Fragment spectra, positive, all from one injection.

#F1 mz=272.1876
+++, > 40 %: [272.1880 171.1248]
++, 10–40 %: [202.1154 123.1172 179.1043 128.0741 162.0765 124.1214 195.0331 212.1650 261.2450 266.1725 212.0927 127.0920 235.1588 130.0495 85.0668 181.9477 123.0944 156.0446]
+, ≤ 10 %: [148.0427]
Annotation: Precursor loses C2H4O2 to 212.1650. Small ions: 85.0668 C5H9O+. Observed at 141 s.

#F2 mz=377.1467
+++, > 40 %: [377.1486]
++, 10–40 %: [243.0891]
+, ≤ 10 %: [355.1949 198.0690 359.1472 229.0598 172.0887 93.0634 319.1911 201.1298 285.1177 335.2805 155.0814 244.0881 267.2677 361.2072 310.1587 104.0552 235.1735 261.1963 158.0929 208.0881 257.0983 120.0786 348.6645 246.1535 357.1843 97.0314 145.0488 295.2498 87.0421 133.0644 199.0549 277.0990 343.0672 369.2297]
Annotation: Tentatively Riboflavin, Cc1cc2nc3c(=O)[nH]c(=O)nc-3n(CC(O)C(O)C(O)CO)c2cc1C (C17H20N4O6, [M+H]+). Likely class: Pteridines and derivatives. Observed at 145 s.
Ranked candidates for C17H20N4O6 [M+H]+: 56% Riboflavin, Cc1cc2nc3c(=O)[nH]c(=O)nc-3n(CC(O)C(O)C(O)CO)c2cc1C; 7% Cc1ccc2c(nc3c(=O)[nH]c(=O)nc-3n2CC(O)C(O)C(O)CO)c1C; 37% none of these
Fragment ions: 120.0786 = C3H10N3O2+; 155.0814 = C7H11N2O2+; 158.0929 = C6H12N3O2+; 172.0887 = C10H10N3+; 201.1298 = C14H17O+; 208.0881 = C13H10N3+; 244.0881 = C16H10N3+; 377.1486 = precursor

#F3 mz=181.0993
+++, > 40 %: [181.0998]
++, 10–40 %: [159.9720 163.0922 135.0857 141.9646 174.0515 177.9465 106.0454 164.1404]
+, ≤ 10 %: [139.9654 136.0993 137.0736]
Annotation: Best ion formula, uncertain: C9H13N2O2+. A better scan would help confirm this. Observed at 138 s.

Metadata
Source: Mus musculus
Instrument: maXis
Study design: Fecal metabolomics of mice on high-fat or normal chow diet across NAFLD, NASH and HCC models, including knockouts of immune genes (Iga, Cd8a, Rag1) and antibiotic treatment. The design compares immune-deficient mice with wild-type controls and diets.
Genotype: Cd8a knockout
Time: 6 months
Health: obese, CD8KO
Method: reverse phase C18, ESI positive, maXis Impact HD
Material: feces
Strain: C57Bl/6
Antibiotics: none
Extract: ethanol-water (9:1)
Treatment: high-fat diet
Data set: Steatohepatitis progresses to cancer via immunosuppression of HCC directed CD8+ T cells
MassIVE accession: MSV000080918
